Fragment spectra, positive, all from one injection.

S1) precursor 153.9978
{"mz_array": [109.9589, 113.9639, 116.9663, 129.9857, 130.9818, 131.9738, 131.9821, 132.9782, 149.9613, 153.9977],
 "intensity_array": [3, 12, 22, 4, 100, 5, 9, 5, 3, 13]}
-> Likely inorganic or metal-containing ion. tR 1.0 min.

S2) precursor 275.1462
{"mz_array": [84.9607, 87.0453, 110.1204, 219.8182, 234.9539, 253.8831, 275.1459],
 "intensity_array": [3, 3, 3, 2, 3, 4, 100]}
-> Ion formula probably C11H24NaO6+. This ion alone may not settle the call. tR 0.9 min.

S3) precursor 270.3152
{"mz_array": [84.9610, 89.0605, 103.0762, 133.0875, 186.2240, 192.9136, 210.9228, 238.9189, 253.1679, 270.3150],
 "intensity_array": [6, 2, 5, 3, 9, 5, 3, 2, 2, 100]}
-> Ion formula probably C18H40N+. tR 1.0 min.

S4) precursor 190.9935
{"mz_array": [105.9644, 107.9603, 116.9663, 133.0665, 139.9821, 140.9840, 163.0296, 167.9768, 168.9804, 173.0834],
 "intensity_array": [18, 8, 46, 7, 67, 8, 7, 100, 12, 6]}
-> Likely inorganic or metal-containing ion. tR 1.0 min.

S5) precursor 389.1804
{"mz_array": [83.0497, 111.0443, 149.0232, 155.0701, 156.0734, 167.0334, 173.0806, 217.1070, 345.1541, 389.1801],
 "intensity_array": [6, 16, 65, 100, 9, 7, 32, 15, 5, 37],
 "label": ["C5H7O+", "C6H7O2+", "C8H5O3+", "C8H11O3+", "", "C8H7O4+", "C8H13O4+", "C10H17O5+ (C8H12O4 lost)", "C16H25O8+ (C2H4O lost)", "precursor"]}
-> [M+H]+ of C18H28O9; best candidate, uncertain: 1,4,7,14,17-pentaoxacyclotricosane-8,13,18,23-tetrone, O=C1CCCCC(=O)OCCOC(=O)CCCCC(=O)OCCOCCO1. tR 1.0 min.
Candidates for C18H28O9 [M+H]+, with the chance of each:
  65% 1,4,7,14,17-pentaoxacyclotricosane-8,13,18,23-tetrone, O=C1CCCCC(=O)OCCOC(=O)CCCCC(=O)OCCOCCO1
  35% other

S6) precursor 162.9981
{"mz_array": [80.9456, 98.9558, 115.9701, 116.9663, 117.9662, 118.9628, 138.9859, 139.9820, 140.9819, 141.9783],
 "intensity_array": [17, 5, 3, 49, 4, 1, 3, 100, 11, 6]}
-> Likely inorganic or metal-containing ion. tR 1.0 min.

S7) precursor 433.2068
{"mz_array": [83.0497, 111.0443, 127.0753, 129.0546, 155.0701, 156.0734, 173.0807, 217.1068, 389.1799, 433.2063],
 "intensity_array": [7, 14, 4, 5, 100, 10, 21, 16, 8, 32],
 "label": ["C5H7O+", "C6H7O2+", "C7H11O2+", "C6H9O3+", "C8H11O3+", "", "C8H13O4+", "C10H17O5+", "C18H29O9+ (C2H4O lost)", "precursor"]}
-> [M+H]+ of C20H32O10; best candidate, uncertain: 1,4,7,14,17,20-hexaoxacyclohexacosane-8,13,21,26-tetrone, O=C1CCCCC(=O)OCCOCCOC(=O)CCCCC(=O)OCCOCCO1. Class: Carboxylic acids and derivatives. tR 1.0 min.
Candidates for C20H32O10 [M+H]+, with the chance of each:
  67% 1,4,7,14,17,20-hexaoxacyclohexacosane-8,13,21,26-tetrone, O=C1CCCCC(=O)OCCOCCOC(=O)CCCCC(=O)OCCOCCO1
  33% other

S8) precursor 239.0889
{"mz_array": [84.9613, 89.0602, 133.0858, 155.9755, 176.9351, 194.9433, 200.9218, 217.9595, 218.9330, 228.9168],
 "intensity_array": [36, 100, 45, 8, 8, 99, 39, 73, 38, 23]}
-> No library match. No confident formula. Small ions: 89.0602 C4H9O2+. tR 1.0 min.

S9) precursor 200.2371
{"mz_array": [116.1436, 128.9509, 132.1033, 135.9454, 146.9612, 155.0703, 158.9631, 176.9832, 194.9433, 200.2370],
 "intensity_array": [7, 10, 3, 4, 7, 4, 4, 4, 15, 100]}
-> Likely inorganic or metal-containing ion. tR 1.0 min.

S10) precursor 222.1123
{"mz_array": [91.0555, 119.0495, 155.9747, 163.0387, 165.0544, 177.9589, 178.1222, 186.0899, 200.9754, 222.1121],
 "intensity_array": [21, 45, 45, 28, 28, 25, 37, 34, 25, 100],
 "label": ["C7H7+ (C5H9NO3 lost)", "C8H7O+ (C4H9NO2 lost)", "", "C9H7O3+ (C3H9N lost)", "C9H9O3+ (C3H7N lost)", "", "C11H16NO+ (CO2 lost)", "", "", "precursor"]}
-> Ion formula C12H16NO3+; adduct and structure open. This scan alone may not settle the call. tR 1.0 min.

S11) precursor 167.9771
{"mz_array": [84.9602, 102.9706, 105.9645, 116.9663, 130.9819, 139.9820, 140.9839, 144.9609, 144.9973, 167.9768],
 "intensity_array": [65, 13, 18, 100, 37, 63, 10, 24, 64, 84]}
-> Likely inorganic or metal-containing ion. tR 1.0 min.

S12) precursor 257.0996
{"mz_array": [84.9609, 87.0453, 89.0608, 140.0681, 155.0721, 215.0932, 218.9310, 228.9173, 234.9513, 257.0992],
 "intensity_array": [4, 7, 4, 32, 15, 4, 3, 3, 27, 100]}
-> Ion formula C10H18NaO6+; adduct and structure open. This ion alone may not settle the call. tR 1.0 min.

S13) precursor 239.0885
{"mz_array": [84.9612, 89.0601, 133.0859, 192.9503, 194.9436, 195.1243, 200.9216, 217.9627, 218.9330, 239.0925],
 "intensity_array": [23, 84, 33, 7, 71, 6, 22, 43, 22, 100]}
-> Ion formula probably C10H16NaO5+. This ion alone may not settle the call. tR 0.9 min.

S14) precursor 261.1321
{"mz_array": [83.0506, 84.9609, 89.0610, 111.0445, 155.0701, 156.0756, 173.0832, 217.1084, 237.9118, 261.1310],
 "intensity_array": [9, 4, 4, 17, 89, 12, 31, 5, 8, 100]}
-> Likely magnesium adduct ion: MgC12H19N3O2+. tR 1.0 min.

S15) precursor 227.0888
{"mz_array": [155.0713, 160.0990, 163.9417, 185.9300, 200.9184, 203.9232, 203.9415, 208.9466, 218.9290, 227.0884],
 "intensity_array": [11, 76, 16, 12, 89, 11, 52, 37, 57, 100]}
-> Likely inorganic or metal-containing ion. tR 1.0 min.

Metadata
MS platform: Q Exactive
Preparation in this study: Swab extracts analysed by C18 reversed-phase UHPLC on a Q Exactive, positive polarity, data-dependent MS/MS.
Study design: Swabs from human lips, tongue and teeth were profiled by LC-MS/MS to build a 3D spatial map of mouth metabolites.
Run type: standard
Method: C18 RP-UHPLC, Q Exactive, positive mode
Dataset: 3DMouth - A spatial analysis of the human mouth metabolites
